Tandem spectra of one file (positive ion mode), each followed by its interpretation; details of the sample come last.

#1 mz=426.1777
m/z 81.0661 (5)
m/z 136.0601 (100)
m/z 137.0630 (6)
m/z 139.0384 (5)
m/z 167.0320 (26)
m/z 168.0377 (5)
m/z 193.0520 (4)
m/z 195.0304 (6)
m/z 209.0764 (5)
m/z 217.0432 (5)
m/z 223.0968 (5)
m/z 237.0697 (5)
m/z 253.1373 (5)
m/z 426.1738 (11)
C21H24N5O5+; most likely C21H23N5O5 as [M+H]+. No structure assigned. Estimated probability 0.84. It comes off at 3.1 min.
Chance of each structure for C21H23N5O5 [M+H]+: CC1CCCC(n2cnc3c(N)ncnc32)CC(=O)c2c(O)cc(O)cc2CC(=O)O1 (in silico), p=0.17; other, p=0.83
Peaks: 426.1738: C21H24N5O5+ precursor; 223.0968: C13H11N4+; 139.0384: C7H7O3+

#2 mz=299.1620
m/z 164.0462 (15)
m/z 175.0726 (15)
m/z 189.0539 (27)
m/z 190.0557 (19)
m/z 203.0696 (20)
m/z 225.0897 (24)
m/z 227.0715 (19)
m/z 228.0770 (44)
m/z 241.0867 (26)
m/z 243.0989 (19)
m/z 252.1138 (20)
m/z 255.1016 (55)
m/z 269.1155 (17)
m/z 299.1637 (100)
Tentatively CCC(C)C=C(C)C=CC(=O)Cc1cc(O)c(C)c(O)c1C=O (C19H24O4, [M+H-H2O]+). Estimated probability 0.57. It comes off at 4.7 min.
Chance of each structure for C19H24O4 [M+H-H2O]+: CCC(C)C=C(C)C=CC(=O)Cc1cc(O)c(C)c(O)c1C=O, p=0.57; other, p=0.43
Peaks: 299.1637: C19H23O3+ precursor; 269.1155: C17H17O3+ (loss of C2H6); 255.1016: C16H15O3+ (loss of C3H8); 241.0867: C15H13O3+ (loss of C4H10); 227.0715: C14H11O3+ (loss of C5H12); 225.0897: C15H13O2+ (loss of C4H10O); 203.0696: C12H11O3+ (loss of C7H12); 189.0539: C11H9O3+ (loss of C8H14)

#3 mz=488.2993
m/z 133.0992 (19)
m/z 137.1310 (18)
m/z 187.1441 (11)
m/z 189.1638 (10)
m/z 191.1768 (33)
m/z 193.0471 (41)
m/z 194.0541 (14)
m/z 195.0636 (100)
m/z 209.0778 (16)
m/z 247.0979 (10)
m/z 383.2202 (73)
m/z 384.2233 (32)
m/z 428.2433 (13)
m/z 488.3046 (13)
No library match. No confident formula. It comes off at 4.0 min.

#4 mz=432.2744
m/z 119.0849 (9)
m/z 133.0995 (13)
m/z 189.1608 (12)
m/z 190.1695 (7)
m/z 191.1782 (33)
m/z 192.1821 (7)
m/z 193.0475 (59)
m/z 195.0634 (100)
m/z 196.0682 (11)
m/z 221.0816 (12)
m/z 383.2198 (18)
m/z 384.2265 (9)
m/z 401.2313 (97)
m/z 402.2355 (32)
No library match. No confident formula. Neutral losses: CH5N to 401.2313. Small ions: 119.0849 C9H11+. It comes off at 3.9 min.

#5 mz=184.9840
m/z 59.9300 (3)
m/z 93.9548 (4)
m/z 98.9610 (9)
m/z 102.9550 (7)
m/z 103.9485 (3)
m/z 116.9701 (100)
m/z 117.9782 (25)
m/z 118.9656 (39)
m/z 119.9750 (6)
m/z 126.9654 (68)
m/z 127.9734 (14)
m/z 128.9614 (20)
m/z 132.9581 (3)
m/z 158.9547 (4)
Reads as inorganic or metal-containing ion. Estimated probability 0.80. It comes off at 9.3 min.

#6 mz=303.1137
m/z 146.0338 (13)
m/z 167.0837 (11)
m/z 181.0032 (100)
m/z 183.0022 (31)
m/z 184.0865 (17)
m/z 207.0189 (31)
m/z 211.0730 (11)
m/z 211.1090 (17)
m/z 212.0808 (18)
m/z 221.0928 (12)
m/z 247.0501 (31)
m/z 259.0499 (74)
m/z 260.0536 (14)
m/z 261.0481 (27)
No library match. No confident formula. Neutral losses: C4H8 to 247.0501. It comes off at 5.5 min.

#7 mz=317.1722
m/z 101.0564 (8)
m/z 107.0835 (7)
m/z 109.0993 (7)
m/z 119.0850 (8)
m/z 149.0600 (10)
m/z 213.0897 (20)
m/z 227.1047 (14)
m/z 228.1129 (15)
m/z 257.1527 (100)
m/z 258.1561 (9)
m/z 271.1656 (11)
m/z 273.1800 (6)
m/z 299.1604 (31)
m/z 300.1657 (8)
Tentative composition C17H26NaO4+. Estimated probability 0.54. It comes off at 4.6 min.
Peaks: 299.1604: C17H24NaO3+ (loss of H2O); 273.1800: C16H26NaO2+ (loss of CO2); 271.1656: C16H24NaO2+ (loss of CH2O2); 149.0600: C9H9O2+ (loss of C8H17NaO2); 119.0850: C9H11+ (loss of C8H15NaO4)

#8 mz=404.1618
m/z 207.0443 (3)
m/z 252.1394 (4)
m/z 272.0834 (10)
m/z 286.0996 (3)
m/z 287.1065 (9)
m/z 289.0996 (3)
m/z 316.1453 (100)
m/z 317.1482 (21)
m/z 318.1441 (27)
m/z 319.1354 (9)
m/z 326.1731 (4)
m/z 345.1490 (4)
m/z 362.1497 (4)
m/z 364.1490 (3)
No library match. Tentative formulas, best first: C21H27NO5P+, score 0.61. Top candidate: [M+H]+ of C21H26NO5P. If C21H27NO5P+: peaks explained: 362.1497 C19H25NO4P+, 287.1065 C20H15O2+, 252.1394 C17H18NO+. It comes off at 4.7 min.

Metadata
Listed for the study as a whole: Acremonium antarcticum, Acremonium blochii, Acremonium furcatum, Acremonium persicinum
MS platform: impact HD
Preparation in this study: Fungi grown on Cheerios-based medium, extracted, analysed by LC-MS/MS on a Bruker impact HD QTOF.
Method: LC-MS/MS, Bruker impact HD
Medium: Cheerios-based medium
Project: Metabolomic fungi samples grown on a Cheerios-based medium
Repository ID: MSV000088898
